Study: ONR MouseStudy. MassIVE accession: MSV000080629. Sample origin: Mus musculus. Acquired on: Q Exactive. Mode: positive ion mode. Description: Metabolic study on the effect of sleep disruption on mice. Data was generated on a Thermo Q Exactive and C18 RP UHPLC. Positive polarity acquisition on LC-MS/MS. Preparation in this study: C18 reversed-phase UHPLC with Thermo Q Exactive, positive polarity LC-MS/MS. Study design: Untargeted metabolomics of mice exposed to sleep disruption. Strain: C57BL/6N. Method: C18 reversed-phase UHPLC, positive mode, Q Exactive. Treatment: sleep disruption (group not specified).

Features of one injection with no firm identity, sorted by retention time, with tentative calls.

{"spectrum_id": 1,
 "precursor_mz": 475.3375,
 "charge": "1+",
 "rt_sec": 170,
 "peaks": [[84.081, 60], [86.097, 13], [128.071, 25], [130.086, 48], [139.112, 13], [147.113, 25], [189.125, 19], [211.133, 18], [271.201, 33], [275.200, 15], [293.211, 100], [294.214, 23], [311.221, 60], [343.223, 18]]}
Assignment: Tentative composition C24H47N2O7+.

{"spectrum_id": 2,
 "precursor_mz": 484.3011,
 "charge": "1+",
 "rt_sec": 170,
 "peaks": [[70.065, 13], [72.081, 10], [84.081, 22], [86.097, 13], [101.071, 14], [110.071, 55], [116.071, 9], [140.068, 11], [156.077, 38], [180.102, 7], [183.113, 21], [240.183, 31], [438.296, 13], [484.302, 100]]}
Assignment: Mass differences fit CH2O2 to 438.296. Tentative composition C24H42N3O7+. This scan alone may not settle the call.

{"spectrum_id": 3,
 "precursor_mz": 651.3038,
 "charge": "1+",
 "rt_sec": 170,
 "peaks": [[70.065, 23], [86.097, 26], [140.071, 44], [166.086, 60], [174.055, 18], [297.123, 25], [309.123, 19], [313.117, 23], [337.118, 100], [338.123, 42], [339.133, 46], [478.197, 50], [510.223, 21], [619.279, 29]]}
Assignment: Mass differences fit CH4O to 619.279. Ion C34H43N4O9+, likely [M+H]+ of C34H42N4O9; structure open.

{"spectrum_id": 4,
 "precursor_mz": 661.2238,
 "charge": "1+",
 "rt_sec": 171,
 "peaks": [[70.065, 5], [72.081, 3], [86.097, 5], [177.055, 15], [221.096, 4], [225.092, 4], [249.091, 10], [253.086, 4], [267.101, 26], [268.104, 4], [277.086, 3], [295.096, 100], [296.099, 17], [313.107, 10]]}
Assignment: Tentative composition C36H37O12+.

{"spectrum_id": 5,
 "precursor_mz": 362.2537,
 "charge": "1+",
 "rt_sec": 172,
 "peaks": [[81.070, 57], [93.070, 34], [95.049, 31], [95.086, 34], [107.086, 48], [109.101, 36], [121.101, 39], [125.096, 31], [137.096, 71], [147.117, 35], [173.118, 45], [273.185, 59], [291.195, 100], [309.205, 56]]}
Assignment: [M+NH4]+ of C18H32O6; a weak lead is delta14-9-PhytoF, CCC(O)C=CC(O)C1CC(O)C(CCCCCCCC(=O)O)O1 or something close to it.
Possible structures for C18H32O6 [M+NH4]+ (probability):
- delta14-10-PhytoF, CCC(O)C=CC1OC(C(O)CCCCCCCC(=O)O)CC1O (13%)
- delta14-9-PhytoF, CCC(O)C=CC(O)C1CC(O)C(CCCCCCCC(=O)O)O1 (9%)
- delta10-13-PhytoF, CCC1OC(C(O)C=CC(O)CCCCCCCC(=O)O)CC1O (4%)
- FA 18:2+4O, CCC(O)C1CC(O)C(C=CC(O)CCCCCCCC(=O)O)O1 (4%)
- something else (70%)

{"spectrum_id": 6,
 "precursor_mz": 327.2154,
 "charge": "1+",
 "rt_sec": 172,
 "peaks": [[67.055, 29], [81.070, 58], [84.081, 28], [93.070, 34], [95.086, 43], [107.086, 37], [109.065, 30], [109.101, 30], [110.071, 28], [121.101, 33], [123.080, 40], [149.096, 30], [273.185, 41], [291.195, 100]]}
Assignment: Mass differences fit 2 H2O to 291.195, 3 H2O to 273.185. By mass alone: 107.086 C8H11+, 95.086 C7H11+, 81.070 C6H9+.

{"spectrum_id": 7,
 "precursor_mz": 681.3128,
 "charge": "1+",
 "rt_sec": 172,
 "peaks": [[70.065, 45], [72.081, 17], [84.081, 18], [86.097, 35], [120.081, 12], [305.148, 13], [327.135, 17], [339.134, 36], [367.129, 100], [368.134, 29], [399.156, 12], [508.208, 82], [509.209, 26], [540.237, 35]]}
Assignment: By mass alone: 86.097 C5H12N+, 84.081 C5H10N+, 70.065 C4H8N+.

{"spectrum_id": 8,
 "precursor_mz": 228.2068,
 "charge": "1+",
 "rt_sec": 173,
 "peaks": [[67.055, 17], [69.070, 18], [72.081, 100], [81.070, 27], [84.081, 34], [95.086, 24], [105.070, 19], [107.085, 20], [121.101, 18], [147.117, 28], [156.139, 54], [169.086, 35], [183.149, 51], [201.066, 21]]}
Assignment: Mass differences fit C2H7N to 183.149. Ion formula C12H26N3O+; adduct and structure open. This scan alone may not settle the call.

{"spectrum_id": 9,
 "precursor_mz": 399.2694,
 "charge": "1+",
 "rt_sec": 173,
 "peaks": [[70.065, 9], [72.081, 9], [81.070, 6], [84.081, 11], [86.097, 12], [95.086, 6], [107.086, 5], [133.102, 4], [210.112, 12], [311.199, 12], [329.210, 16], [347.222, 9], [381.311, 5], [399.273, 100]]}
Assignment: By mass alone: 86.097 C5H12N+, 84.081 C5H10N+, 72.081 C4H10N+.

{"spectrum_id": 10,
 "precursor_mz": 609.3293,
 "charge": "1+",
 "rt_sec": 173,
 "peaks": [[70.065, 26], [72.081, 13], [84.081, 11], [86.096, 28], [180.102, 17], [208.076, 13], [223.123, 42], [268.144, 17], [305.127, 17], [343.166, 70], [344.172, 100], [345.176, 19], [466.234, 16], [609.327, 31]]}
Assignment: Ion C33H45N4O7+, likely [M+H]+ of C33H44N4O7; structure open. Likely class: Tetrapyrroles and derivatives. This scan alone may not settle the call.

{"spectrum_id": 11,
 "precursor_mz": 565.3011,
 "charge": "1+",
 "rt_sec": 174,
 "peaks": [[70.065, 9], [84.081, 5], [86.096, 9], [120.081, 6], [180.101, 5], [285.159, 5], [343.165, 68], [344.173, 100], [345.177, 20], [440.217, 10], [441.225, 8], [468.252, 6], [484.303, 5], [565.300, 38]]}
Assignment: By mass alone: 120.081 C8H10N+, 86.096 C5H12N+, 70.065 C4H8N+.

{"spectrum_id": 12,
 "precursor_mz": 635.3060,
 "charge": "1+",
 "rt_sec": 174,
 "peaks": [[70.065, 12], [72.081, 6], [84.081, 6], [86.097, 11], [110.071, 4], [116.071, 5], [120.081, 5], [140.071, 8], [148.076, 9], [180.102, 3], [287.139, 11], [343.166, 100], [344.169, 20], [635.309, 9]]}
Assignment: Tentative composition C34H43N4O8+. This scan alone may not settle the call.

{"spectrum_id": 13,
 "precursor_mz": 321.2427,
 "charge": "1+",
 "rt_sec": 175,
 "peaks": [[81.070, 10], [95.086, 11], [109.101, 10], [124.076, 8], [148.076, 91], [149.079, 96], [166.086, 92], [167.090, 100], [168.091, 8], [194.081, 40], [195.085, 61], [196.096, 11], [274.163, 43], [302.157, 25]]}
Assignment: Ion formula C20H33O3+; adduct and structure open. This scan alone may not settle the call. Much of the strong signal is not assigned to this ion.

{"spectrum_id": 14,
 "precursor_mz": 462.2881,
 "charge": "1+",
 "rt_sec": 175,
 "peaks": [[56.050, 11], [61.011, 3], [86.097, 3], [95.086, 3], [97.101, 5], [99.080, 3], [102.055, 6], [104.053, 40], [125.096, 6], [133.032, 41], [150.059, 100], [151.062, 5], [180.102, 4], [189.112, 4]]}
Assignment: Tentative composition C23H44NO6S+.

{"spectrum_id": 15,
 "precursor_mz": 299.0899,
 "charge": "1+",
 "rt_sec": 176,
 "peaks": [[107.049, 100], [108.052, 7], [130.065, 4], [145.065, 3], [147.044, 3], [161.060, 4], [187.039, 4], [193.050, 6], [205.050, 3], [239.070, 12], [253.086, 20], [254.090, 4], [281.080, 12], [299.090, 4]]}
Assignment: Mass differences fit H2O to 281.080. Ion C17H15O5+, likely [M+H]+ of C17H14O5; structure open.
Possible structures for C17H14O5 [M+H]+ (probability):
- O=C1C=C(c2ccc(O)cc2O)C(Cc2ccc(O)cc2)O1 (49%)
- O=C(O)C=C1c2ccc(O)cc2OC1Cc1ccc(O)cc1 (4%)
- O=C1OC(Cc2ccc(O)cc2)C(c2ccc(O)cc2)=C1O (3%)
- something else (44%)

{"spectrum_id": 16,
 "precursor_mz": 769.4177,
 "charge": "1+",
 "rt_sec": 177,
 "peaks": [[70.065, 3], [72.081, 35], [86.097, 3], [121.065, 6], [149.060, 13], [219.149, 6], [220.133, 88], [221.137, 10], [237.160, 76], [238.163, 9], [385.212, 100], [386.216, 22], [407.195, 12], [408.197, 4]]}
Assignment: Tentative composition C44H57N4O8+.

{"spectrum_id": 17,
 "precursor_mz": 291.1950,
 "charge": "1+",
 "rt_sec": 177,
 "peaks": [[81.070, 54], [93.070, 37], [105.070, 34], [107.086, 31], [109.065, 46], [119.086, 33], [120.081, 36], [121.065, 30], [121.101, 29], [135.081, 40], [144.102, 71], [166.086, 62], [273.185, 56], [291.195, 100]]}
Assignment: Mass differences fit H2O to 273.185. By mass alone: 105.070 C8H9+, 93.070 C7H9+, 81.070 C6H9+.

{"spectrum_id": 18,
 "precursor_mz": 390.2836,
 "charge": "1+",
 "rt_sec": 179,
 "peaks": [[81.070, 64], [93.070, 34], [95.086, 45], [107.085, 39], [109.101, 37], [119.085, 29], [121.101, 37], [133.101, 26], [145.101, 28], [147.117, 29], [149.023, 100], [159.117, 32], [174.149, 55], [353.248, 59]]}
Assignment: Tentative composition C20H40NO6+.

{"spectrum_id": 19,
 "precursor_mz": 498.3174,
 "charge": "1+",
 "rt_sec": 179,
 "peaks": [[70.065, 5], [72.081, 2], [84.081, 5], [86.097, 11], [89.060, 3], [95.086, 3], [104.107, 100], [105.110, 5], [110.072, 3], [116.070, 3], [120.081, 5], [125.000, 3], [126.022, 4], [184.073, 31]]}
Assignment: By mass alone: 104.107 C5H14NO+, 86.097 C5H12N+.

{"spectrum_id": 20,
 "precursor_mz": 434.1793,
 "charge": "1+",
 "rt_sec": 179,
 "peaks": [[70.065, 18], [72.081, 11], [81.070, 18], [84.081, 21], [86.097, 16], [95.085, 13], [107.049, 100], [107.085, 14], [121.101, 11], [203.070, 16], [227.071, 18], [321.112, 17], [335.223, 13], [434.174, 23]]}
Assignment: Tentative composition C22H28NO8+. This scan alone may not settle the call.

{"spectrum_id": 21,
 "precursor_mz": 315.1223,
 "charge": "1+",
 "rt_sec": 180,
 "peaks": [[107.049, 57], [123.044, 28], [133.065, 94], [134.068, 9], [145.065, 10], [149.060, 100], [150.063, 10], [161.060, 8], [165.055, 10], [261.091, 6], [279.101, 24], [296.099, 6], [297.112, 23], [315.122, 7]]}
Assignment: Mass differences fit H2O to 297.112, 2 H2O to 279.101. [M+H]+ of C18H18O5; a weak lead is 6-Hydroxyenterolactone, O=C1OCC(Cc2cccc(O)c2)C1Cc1cc(O)ccc1O or something close to it. Likely class: Furanoid lignans.
Possible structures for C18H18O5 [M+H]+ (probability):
- 5-Hydroxyenterolactone, O=C1OCC(Cc2cccc(O)c2)C1Cc1cc(O)cc(O)c1 (26%)
- 4'-Hydroxyenterolactone, O=C1OCC(Cc2ccc(O)c(O)c2)C1Cc1cccc(O)c1 (10%)
- 4-Hydroxyenterolactone, O=C1OCC(Cc2cccc(O)c2)C1Cc1ccc(O)c(O)c1 (8%)
- 6'-Hydroxyenterolactone, O=C1OCC(Cc2cc(O)ccc2O)C1Cc1cccc(O)c1 (4%)
- 6-Hydroxyenterolactone, O=C1OCC(Cc2cccc(O)c2)C1Cc1cc(O)ccc1O (4%)
- something else (48%)

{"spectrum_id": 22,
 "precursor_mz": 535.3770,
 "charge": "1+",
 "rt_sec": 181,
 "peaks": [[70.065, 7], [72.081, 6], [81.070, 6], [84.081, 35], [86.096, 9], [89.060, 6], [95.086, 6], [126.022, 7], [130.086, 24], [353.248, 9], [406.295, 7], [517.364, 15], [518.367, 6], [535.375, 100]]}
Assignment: By mass alone: 86.096 C5H12N+, 84.081 C5H10N+, 70.065 C4H8N+. Ranked ion formulas (unconfirmed): C30H51N2O6+ 0.26. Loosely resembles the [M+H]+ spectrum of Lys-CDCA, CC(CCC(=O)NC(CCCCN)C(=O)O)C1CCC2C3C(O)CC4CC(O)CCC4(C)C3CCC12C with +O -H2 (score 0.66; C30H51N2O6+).

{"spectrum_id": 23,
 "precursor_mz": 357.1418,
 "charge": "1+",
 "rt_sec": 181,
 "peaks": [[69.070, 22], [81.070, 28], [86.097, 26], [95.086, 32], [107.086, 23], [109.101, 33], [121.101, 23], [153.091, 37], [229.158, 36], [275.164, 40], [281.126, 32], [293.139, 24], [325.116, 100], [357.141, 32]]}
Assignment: Mass differences fit CH4O to 325.116. Tentative composition C17H22N2NaO5+. This ion alone may not settle the call.

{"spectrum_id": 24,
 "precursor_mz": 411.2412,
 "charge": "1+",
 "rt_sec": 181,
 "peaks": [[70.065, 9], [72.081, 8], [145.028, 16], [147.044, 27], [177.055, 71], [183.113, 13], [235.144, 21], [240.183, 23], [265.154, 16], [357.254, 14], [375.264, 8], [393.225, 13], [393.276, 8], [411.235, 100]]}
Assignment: Mass differences fit HCl to 375.264. By mass alone: 72.081 C4H10N+, 70.065 C4H8N+.

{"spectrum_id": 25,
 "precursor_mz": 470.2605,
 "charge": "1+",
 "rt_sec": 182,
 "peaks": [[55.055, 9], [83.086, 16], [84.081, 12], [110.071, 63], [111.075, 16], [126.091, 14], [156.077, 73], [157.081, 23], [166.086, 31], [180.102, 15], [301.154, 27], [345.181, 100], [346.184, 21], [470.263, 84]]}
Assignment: By mass alone: 84.081 C5H10N+, 83.086 C6H11+, 55.055 C4H7+.

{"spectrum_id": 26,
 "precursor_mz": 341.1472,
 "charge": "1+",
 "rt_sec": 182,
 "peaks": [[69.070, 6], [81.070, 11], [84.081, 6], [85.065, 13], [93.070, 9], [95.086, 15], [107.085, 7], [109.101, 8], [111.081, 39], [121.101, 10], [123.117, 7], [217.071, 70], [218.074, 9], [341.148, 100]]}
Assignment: By mass alone: 95.086 C7H11+, 85.065 C5H9O+, 81.070 C6H9+.

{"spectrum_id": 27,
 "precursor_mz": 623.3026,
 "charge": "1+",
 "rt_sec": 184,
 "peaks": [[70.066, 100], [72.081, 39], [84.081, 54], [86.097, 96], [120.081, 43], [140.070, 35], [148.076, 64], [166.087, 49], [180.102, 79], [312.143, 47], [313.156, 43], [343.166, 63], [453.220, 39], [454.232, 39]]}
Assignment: By mass alone: 86.097 C5H12N+, 84.081 C5H10N+, 70.066 C4H8N+.

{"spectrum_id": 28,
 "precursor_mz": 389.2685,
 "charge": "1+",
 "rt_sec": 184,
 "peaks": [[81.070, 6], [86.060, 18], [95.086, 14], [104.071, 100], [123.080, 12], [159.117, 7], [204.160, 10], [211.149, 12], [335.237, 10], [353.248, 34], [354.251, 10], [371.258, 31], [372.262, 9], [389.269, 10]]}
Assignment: Mass differences fit H2O to 371.258, 2 H2O to 353.248, 3 H2O to 335.237. Tentative composition C24H37O4+. Much of the strong signal is not assigned to this ion.

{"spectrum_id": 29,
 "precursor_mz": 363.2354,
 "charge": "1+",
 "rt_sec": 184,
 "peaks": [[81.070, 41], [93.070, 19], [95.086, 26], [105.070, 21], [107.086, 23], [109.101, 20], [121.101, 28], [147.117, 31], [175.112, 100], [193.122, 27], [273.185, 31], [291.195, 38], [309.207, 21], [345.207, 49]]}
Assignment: By mass alone: 147.117 C11H15+, 95.086 C7H11+, 81.070 C6H9+.
